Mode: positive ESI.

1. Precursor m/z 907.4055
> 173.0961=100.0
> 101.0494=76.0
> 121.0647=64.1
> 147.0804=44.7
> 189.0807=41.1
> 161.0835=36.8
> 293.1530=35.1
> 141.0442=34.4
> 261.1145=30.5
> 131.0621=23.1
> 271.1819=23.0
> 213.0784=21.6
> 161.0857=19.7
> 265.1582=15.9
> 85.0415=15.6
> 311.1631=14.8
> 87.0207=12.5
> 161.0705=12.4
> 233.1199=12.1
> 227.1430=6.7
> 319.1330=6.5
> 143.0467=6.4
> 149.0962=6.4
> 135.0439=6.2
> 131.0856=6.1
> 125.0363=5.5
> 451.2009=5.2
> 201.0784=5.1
Low-mass fragments fit 149.0962 C10H13O+, 141.0442 C9H5N2+, 131.0856 C10H11+. No formula scored well. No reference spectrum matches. Observed at 7.3 min.

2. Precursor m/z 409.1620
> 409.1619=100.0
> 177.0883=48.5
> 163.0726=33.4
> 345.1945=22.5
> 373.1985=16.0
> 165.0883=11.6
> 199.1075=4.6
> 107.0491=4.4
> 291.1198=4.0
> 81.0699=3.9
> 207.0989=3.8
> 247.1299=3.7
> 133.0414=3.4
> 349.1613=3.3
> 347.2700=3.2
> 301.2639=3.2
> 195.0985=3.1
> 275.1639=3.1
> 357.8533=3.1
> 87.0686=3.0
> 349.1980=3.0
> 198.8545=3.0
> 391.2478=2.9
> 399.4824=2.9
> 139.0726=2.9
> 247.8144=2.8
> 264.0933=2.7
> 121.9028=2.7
Tentative composition C22H26NaO6+. Estimated probability 0.65. Observed at 7.3 min.
Peaks: m/z 409.1619 precursor | m/z 291.1198 C14H20NaO5+ | m/z 275.1639 C17H23O3+ | m/z 247.1299 C13H20NaO3+ | m/z 195.0985 C9H16NaO3+ | m/z 165.0883 C8H14NaO2+ | m/z 163.0726 C8H12NaO2+ | m/z 139.0726 C6H12NaO2+ | m/z 107.0491 C7H7O+ | m/z 81.0699 C6H9+

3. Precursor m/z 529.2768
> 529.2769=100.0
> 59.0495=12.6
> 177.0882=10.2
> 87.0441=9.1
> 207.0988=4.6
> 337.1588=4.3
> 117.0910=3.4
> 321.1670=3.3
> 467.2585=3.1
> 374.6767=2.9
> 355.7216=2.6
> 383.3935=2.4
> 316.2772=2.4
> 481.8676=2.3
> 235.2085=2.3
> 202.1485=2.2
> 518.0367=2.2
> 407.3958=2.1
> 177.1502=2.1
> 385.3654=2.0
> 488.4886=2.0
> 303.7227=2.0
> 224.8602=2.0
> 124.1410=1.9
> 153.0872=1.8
Low-mass fragments fit 87.0441 C4H7O2+, 59.0495 C3H7O+. No formula scored well. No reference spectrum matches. Observed at 7.4 min.

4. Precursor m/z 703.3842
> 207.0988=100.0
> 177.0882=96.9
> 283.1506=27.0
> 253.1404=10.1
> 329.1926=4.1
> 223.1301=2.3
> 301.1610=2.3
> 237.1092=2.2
Candidate ion formulas, none certain: C33H60NaO14+ (score 0.22, explains 100%). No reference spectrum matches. Observed at 7.4 min.

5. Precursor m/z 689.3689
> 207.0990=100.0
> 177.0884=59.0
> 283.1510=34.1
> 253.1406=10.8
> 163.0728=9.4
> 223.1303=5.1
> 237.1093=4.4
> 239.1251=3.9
Candidate ion formulas, none certain: C39H54NaO9+ (score 0.11, explains 97%). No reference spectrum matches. Observed at 7.5 min.

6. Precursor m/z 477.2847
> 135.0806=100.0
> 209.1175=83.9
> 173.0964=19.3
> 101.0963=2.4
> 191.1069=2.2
[M+H]+ of C27H40O7, probably CCCCOCCOCC(O)COc1ccc(C(C)(C)c2ccc(OCC(O)CO)cc2)cc1. Estimated probability 0.72. Observed at 8.0 min.
Peaks: m/z 209.1175 C12H17O3+ (*C(C)(C)c1ccc(OCC(O)CO)cc1) | m/z 173.0964 C12H13O+ | m/z 135.0806 C9H11O+
Ranked candidates for C27H40O7 [M+H]+: CCCCOCCOCC(O)COc1ccc(C(C)(C)c2ccc(OCC(O)CO)cc2)cc1, p=0.72 | none of these, p=0.28

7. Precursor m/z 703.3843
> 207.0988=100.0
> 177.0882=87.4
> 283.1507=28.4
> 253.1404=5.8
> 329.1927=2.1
Candidate ion formulas, none certain: C33H60NaO14+ (score 0.21, explains 100%). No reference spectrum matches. Observed at 8.2 min.

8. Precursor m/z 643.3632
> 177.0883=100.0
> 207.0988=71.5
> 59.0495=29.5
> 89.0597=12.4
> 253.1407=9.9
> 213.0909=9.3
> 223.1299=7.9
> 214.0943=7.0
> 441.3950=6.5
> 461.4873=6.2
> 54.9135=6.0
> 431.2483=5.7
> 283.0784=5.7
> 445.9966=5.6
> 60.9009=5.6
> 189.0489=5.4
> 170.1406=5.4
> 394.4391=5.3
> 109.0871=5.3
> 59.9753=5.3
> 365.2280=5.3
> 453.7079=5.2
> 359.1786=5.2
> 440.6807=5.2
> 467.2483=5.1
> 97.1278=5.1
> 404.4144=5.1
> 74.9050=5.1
Low-mass fragments fit 89.0597 C4H9O2+, 59.0495 C3H7O+. No formula scored well. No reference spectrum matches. Observed at 8.2 min.

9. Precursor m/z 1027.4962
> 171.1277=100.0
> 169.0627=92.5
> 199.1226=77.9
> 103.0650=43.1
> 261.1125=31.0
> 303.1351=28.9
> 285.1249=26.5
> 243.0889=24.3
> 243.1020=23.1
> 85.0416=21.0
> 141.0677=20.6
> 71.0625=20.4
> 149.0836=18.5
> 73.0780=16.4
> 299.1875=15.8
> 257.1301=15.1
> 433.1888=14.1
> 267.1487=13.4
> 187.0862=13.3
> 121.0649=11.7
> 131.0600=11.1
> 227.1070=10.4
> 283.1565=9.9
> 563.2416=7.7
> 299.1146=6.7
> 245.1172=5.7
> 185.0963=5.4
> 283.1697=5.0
Low-mass fragments fit 131.0600 C8H7N2+, 121.0649 C8H9O+. No formula scored well. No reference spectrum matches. Observed at 8.2 min.

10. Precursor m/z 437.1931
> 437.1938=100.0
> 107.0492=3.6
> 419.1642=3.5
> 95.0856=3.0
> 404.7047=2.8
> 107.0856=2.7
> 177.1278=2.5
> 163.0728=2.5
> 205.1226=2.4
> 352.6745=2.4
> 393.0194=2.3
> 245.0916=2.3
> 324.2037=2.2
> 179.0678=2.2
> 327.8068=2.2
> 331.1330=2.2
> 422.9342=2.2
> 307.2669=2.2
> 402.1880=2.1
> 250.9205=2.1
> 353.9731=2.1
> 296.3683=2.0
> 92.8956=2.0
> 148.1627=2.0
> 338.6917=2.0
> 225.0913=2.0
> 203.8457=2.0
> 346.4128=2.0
Likely formula C24H30O6 ([M+Na]+, ion C24H30NaO6+). Observed at 8.2 min.

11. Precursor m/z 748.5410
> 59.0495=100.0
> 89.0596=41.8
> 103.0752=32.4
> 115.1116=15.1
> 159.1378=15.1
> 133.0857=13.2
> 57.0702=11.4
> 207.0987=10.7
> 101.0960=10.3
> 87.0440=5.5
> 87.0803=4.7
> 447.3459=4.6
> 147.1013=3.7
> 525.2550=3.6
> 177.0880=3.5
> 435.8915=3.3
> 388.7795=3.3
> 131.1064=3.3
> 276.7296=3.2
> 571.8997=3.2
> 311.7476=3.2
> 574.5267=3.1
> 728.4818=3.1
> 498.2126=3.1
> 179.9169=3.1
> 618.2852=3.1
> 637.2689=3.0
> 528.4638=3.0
Tentative composition C36H78NO14+. The call may need more than this one scan. Estimated probability 0.61. Observed at 8.2 min.
Peaks: m/z 159.1378 C9H19O2+ | m/z 133.0857 C6H13O3+ | m/z 115.1116 C7H15O+ | m/z 103.0752 C5H11O2+ | m/z 101.0960 C6H13O+ | m/z 89.0596 C4H9O2+ | m/z 87.0803 C5H11O+ | m/z 87.0440 C4H7O2+ | m/z 59.0495 C3H7O+ | m/z 57.0702 C4H9+
Ranked candidates for C36H74O14 [M+NH4]+: CCCCCCCCCCOCCOCCOCCOCCOCCOCCOCCOCCOCCOCCOCCOCCOCCO, p=0.33 | none of these, p=0.67

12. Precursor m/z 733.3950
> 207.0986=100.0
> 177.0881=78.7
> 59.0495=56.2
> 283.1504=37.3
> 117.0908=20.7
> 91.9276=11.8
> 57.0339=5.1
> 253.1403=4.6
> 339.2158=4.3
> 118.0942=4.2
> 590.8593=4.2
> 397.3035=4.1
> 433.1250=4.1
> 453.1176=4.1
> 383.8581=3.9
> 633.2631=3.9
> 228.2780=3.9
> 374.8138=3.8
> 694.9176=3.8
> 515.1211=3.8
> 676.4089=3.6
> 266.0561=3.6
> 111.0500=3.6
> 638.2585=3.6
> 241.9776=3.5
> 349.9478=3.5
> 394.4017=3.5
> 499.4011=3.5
Low-mass fragments fit 59.0495 C3H7O+, 57.0339 C3H5O+. No formula scored well. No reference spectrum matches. Observed at 8.5 min.

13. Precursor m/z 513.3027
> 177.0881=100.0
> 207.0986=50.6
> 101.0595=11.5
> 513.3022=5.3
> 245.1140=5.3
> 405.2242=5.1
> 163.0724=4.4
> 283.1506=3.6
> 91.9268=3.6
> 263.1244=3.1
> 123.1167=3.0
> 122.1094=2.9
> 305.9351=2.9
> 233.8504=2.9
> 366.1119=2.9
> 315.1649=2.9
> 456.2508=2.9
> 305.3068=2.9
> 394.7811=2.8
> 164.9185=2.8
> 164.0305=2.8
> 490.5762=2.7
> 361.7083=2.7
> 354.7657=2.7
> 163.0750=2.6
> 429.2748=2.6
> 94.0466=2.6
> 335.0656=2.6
Candidate ion formulas, none certain: C25H46NaO9+ (score 0.14, explains 69%). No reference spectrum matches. Observed at 8.5 min.

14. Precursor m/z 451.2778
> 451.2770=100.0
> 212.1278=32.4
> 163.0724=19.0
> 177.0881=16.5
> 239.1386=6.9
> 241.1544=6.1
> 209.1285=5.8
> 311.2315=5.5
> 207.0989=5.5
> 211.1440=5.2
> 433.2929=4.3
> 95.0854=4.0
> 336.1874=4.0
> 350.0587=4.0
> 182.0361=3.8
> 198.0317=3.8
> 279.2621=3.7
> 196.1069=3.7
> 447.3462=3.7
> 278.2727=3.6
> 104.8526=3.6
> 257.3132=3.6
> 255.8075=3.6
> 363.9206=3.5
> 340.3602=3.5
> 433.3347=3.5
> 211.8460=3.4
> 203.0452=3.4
Low-mass fragments fit 95.0854 C7H11+. No formula scored well. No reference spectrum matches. Observed at 8.5 min.

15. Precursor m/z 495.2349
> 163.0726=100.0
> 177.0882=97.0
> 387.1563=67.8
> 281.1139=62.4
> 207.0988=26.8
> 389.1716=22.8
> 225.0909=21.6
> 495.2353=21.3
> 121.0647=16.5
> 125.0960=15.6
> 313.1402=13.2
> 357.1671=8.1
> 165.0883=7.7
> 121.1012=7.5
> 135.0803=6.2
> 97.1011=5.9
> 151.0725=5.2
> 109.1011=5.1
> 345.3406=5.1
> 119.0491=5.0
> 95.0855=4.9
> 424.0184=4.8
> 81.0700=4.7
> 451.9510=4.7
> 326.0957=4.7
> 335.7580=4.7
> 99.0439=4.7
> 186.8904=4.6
Low-mass fragments fit 121.1012 C9H13+, 109.1011 C8H13+, 97.1011 C7H13+. No formula scored well. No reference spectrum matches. Observed at 8.6 min.

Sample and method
Sample origin: Methylobacter tundripaludum
MS platform: Q-Exactive
Study design: Non-targeted MS/MS screening of natural products from the methanotroph Methylobacter tundripaludum. Wild type, a knockout mutant and 15N-labelled cultures were analysed, along with chromatographic fractions for structure elucidation.
Preparation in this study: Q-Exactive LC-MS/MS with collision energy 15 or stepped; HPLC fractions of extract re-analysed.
Treatment: 15N-labelled nitrogen source
Genotype: wild type
Title: Methylobacter Natural Product Discovery
MassIVE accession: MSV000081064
